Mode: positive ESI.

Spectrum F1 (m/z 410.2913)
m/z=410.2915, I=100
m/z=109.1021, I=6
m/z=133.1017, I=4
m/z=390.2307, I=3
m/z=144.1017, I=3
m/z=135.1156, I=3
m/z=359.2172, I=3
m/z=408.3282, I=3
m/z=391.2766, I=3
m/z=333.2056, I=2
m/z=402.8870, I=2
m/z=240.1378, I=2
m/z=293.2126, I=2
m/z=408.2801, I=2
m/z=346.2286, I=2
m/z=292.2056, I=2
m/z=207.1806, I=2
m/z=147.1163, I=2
Tentative composition C23H40NO5+. This scan alone may not settle the call. Elutes at 364 s.

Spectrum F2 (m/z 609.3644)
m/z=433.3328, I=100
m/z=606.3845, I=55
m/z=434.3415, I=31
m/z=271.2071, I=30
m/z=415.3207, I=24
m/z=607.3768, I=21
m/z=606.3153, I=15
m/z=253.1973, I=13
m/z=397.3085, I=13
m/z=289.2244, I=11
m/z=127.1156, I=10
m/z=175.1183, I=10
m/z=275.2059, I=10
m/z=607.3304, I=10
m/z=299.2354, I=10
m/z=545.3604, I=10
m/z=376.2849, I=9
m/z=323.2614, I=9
Tentative composition C33H53O10+. Estimated probability 0.61. Elutes at 349 s.
Assigned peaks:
  253.1973: C19H25+
  271.2071: C19H27O+
  299.2354: C21H31O+
  323.2614: C20H35O3+
  397.3085: C27H41O2+
  415.3207: C27H43O3+
  433.3328: C27H45O4+

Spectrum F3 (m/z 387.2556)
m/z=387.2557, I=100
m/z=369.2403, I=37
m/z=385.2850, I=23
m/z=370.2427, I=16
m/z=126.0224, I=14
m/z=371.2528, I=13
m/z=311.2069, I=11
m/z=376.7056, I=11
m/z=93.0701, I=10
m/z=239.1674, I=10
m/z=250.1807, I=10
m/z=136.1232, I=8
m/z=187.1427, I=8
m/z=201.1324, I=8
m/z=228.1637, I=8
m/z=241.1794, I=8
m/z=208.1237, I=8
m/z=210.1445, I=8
Tentative composition C24H35O4+. This scan alone may not settle the call. Elutes at 349 s.

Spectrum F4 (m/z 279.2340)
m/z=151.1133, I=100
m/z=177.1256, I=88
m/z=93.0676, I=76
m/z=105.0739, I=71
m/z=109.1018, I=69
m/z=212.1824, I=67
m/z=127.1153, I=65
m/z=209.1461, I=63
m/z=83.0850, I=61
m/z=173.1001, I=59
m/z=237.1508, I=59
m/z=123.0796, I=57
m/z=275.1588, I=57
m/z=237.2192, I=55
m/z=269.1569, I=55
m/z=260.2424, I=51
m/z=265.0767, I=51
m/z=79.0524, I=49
Tentative composition C18H31O2+. This scan alone may not settle the call. Elutes at 368 s.

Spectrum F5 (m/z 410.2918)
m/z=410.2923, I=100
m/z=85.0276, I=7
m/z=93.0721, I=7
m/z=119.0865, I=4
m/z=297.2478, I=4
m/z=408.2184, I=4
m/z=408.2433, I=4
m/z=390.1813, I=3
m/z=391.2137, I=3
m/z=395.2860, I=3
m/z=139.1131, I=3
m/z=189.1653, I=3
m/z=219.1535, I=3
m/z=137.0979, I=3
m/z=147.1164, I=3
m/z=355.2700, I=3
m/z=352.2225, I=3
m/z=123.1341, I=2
Tentative composition C23H40NO5+. This scan alone may not settle the call. Estimated probability 0.87. Elutes at 365 s.
Assigned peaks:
  85.0276: C4H5O2+
  93.0721: C7H9+
  119.0865: C9H11+
  137.0979: C9H13O+
  139.1131: C9H15O+
  147.1164: C11H15+
  189.1653: C14H21+
  410.2923: C23H40NO5+ precursor

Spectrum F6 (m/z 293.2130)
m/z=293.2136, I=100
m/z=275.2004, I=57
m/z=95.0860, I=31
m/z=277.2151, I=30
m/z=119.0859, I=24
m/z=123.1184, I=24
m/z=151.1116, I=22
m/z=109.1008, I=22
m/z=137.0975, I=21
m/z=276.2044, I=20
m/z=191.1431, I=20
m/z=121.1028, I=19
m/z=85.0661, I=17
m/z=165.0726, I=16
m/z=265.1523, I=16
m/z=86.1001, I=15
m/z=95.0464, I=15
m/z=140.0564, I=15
Tentative composition C18H29O3+. Elutes at 356 s.

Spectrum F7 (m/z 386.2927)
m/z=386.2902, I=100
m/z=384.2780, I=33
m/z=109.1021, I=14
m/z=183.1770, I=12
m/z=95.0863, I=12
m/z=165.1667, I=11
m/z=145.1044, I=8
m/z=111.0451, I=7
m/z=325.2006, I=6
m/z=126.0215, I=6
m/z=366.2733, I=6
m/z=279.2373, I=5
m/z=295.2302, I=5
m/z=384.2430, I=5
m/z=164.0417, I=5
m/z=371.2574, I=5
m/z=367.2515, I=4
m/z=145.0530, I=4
Tentative composition C21H40NO5+. This scan alone may not settle the call. Elutes at 357 s.

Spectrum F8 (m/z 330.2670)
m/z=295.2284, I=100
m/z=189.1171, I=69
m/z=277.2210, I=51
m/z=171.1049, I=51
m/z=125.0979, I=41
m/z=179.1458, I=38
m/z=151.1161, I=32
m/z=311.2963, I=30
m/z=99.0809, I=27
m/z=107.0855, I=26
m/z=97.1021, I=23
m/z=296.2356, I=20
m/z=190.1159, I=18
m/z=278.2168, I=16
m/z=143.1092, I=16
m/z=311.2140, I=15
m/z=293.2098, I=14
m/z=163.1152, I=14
Tentative composition C18H36NO4+. This scan alone may not settle the call. Estimated probability 0.84. Elutes at 369 s.
Assigned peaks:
  97.1021: C7H13+
  99.0809: C6H11O+
  107.0855: C8H11+
  125.0979: C8H13O+
  143.1092: C8H15O2+
  179.1458: C12H19O+
  277.2210: C18H29O2+ (loss of 2 H2O + NH3)
  295.2284: C18H31O3+ (loss of H2O + NH3)

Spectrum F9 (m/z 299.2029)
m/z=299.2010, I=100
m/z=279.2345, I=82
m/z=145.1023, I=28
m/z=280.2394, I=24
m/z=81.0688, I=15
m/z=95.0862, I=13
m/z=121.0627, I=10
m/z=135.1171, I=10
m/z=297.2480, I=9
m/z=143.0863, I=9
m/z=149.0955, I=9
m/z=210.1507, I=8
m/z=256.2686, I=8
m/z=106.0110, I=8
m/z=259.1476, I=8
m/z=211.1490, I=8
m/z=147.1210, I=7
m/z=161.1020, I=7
Tentative composition C20H27O2+. This scan alone may not settle the call. Elutes at 358 s.

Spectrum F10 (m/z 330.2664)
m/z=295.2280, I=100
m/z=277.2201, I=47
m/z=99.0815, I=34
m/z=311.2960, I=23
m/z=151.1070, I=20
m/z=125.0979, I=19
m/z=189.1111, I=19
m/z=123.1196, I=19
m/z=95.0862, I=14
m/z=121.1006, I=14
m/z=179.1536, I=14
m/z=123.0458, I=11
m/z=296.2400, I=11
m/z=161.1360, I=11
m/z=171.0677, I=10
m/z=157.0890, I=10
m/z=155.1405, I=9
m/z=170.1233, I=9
Tentative composition C18H36NO4+. Estimated probability 0.57. Elutes at 368 s.
Assigned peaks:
  95.0862: C7H11+
  99.0815: C6H11O+
  121.1006: C9H13+
  123.0458: C7H7O2+
  125.0979: C8H13O+
  171.0677: C8H11O4+
  189.1111: C9H17O4+
  277.2201: C18H29O2+ (loss of 2 H2O + NH3)
  295.2280: C18H31O3+ (loss of H2O + NH3)

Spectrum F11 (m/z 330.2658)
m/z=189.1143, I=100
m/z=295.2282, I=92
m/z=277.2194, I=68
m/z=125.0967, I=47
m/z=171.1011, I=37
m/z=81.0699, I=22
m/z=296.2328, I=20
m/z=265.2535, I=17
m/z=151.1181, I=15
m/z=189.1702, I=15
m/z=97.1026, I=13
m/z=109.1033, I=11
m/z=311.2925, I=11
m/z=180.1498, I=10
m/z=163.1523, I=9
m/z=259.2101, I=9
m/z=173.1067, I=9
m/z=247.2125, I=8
Tentative composition C18H36NO4+. Estimated probability 0.57. Elutes at 370 s.
Assigned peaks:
  81.0699: C6H9+
  97.1026: C7H13+
  109.1033: C8H13+
  125.0967: C8H13O+
  171.1011: C9H15O3+
  189.1143: C9H17O4+
  259.2101: C18H27O+ (loss of H9NO3)
  277.2194: C18H29O2+ (loss of 2 H2O + NH3)
  295.2282: C18H31O3+ (loss of H2O + NH3)

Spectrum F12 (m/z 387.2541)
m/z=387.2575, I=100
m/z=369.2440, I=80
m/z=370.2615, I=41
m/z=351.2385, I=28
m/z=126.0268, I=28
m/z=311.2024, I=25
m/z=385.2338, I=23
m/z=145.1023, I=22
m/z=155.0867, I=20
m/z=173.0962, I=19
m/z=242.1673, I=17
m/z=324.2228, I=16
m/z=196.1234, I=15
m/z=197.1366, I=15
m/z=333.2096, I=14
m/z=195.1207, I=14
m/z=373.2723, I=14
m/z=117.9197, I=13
Tentative composition C24H35O4+. Elutes at 348 s.

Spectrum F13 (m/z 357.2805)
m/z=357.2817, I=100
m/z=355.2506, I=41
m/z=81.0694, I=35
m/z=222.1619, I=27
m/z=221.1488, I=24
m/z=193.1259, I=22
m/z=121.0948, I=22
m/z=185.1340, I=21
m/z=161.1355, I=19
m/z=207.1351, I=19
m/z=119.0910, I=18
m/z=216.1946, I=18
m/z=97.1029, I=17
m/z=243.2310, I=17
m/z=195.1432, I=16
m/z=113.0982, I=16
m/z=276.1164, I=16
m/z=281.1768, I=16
The ion is C24H37O2+. This scan alone may not settle the call. Much of the strong signal is not assigned to this ion. Elutes at 368 s.

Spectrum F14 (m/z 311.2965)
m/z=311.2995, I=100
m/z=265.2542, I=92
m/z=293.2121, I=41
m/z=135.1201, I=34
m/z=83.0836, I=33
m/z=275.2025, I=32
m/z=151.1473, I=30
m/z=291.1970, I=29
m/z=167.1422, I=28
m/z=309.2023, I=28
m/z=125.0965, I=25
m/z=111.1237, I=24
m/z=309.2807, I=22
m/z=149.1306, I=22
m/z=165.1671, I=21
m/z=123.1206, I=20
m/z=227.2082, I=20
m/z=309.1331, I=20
Tentative composition C20H39O2+. This scan alone may not settle the call. Much of the strong signal is not assigned to this ion. Elutes at 367 s.

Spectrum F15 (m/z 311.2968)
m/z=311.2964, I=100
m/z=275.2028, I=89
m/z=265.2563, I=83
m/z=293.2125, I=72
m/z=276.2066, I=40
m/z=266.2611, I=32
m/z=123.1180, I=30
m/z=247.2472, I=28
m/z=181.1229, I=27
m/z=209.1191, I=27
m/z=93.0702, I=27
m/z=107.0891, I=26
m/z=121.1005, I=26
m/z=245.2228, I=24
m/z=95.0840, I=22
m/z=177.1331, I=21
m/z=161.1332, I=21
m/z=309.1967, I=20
Tentative composition C20H39O2+. This scan alone may not settle the call. Much of the strong signal is not assigned to this ion. Elutes at 351 s.

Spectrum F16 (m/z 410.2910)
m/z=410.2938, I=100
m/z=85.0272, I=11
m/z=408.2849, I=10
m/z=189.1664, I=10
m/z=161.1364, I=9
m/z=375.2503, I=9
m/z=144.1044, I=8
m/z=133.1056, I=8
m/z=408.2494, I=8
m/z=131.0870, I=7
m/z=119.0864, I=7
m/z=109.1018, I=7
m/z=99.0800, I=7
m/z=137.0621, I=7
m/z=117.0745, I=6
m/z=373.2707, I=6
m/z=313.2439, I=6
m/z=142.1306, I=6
Tentative composition C23H40NO5+. Elutes at 362 s.

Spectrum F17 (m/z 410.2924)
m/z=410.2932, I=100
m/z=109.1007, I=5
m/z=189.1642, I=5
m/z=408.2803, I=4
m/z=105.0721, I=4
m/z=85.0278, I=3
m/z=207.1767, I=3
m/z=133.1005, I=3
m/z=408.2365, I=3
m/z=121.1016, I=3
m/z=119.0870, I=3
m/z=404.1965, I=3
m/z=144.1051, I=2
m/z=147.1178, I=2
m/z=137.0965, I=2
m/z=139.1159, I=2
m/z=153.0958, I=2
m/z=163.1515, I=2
Tentative composition C23H40NO5+. This scan alone may not settle the call. Estimated probability 0.80. Elutes at 362 s.
Assigned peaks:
  85.0278: C4H5O2+
  105.0721: C8H9+
  109.1007: C8H13+
  119.0870: C9H11+
  121.1016: C9H13+
  133.1005: C10H13+
  137.0965: C9H13O+
  147.1178: C11H15+
  189.1642: C14H21+
  207.1767: C14H23O+
  410.2932: C23H40NO5+ precursor

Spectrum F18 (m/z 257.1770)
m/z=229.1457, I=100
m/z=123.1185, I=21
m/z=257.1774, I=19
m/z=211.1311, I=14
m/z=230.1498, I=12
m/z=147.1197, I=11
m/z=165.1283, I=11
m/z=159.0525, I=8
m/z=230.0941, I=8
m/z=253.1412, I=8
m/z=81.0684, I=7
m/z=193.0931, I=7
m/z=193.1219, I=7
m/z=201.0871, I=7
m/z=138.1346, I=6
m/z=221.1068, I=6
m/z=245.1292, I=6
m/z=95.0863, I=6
Tentative composition C14H25O4+. This scan alone may not settle the call. Estimated probability 0.69. Elutes at 369 s.
Assigned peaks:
  95.0863: C7H11+
  123.1185: C9H15+
  165.1283: C11H17O+ (loss of C3H8O3)
  193.1219: C12H17O2+ (loss of C2H8O2)
  229.1457: C12H21O4+ (loss of C2H4)
  257.1774: C14H25O4+ precursor
Chance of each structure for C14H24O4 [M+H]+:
  ethyl 5-heptyl-2-oxooxolane-3-carboxylate, CCCCCCCC1CC(C(=O)OCC)C(=O)O1 (0.13)
  dimethyl (E)-dodec-2-enedioate, COC(=O)C=CCCCCCCCCC(=O)OC (0.05)
  CCOC(=O)C1C(C)(CC(C)C)OC(=O)C1(C)C (0.04)
  something else (0.78)

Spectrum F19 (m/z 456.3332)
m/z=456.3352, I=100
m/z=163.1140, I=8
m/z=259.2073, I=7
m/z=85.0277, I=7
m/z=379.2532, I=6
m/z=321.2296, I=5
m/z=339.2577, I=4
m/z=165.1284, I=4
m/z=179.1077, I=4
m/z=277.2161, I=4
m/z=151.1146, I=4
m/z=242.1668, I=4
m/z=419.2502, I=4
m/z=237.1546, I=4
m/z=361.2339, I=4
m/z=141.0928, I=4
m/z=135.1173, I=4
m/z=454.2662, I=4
Tentatively the lipid CAR 18:2;O2 (C25H45NO6, [M+H]+). This scan alone may not settle the call. Estimated probability 0.59. Elutes at 362 s.
Assigned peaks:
  85.0277: C4H5O2+
  135.1173: C10H15+
  141.0928: C8H13O2+
  151.1146: C10H15O+
  163.1140: C11H15O+
  165.1284: C11H17O+
  179.1077: C11H15O2+
  277.2161: C18H29O2+
  321.2296: C16H33O6+
  379.2532: C22H35O5+ (loss of C3H11NO)
  456.3352: C25H46NO6+ precursor

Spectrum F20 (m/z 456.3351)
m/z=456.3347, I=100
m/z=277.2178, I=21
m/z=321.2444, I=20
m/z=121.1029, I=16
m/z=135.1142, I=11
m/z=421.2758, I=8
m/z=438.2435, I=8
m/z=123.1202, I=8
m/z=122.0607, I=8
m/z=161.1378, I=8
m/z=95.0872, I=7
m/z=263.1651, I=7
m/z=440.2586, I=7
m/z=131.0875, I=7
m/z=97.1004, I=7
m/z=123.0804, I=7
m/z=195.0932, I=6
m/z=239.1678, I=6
Tentative composition C25H46NO6+. This scan alone may not settle the call. Elutes at 365 s.

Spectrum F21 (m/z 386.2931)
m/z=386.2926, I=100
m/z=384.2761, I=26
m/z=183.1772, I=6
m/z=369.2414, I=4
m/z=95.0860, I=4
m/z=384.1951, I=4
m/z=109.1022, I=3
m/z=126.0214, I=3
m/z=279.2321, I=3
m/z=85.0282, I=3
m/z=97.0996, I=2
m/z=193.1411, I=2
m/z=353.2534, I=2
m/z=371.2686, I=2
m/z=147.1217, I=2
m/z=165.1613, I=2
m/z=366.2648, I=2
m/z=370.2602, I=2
Tentative composition C21H40NO5+. This scan alone may not settle the call. Elutes at 356 s.

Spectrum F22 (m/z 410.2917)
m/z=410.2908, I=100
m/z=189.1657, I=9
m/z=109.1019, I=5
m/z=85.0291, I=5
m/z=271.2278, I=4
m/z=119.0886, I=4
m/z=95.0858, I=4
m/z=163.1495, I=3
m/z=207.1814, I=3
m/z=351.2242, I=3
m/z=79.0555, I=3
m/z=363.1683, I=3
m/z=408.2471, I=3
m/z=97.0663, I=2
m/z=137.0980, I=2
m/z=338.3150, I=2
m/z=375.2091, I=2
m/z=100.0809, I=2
Tentative composition C23H40NO5+. Elutes at 363 s.

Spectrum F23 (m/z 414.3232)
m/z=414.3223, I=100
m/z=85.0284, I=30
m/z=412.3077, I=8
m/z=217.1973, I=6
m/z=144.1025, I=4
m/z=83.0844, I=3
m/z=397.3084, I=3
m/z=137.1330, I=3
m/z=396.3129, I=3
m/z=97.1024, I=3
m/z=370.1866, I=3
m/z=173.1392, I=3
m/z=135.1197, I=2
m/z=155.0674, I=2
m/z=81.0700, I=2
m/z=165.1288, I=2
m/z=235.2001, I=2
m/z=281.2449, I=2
Tentative composition C23H44NO5+. Class: Fatty Acyls. Estimated probability 0.65. Elutes at 352 s.
Assigned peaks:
  81.0700: C6H9+
  83.0844: C6H11+
  85.0284: C4H5O2+
  97.1024: C7H13+
  137.1330: C10H17+
  144.1025: C7H14NO2+
  165.1288: C11H17O+
  217.1973: C16H25+
  396.3129: C23H42NO4+ (loss of H2O)
  414.3223: C23H44NO5+ precursor

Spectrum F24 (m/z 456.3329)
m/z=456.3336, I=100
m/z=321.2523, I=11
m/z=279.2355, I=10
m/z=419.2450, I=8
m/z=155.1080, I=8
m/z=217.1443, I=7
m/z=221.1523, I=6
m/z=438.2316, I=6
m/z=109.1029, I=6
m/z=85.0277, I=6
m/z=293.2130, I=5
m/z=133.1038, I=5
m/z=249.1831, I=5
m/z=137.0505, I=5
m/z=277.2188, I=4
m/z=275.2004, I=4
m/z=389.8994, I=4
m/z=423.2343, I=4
Tentative composition C25H46NO6+. This scan alone may not settle the call. Elutes at 363 s.

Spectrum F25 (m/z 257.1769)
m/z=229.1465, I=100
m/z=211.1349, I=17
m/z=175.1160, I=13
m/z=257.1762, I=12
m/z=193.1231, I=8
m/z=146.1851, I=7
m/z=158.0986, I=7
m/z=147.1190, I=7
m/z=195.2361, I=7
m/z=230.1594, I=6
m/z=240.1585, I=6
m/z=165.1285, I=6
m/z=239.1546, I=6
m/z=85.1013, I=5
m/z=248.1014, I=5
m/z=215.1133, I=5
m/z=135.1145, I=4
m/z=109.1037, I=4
Tentative composition C14H25O4+. This scan alone may not settle the call. Estimated probability 0.75. Elutes at 371 s.
Assigned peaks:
  85.1013: C6H13+
  147.1190: C11H15+
  165.1285: C11H17O+ (loss of C3H8O3)
  193.1231: C12H17O2+ (loss of C2H8O2)
  211.1349: C12H19O3+ (loss of C2H6O)
  229.1465: C12H21O4+ (loss of C2H4)
  257.1762: C14H25O4+ precursor

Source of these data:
Source: Mus musculus
MS platform: maXis
Preparation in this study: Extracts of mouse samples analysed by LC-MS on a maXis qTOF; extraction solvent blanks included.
Model: MUP-uPA
Genotype: Cd8a knockout
Project: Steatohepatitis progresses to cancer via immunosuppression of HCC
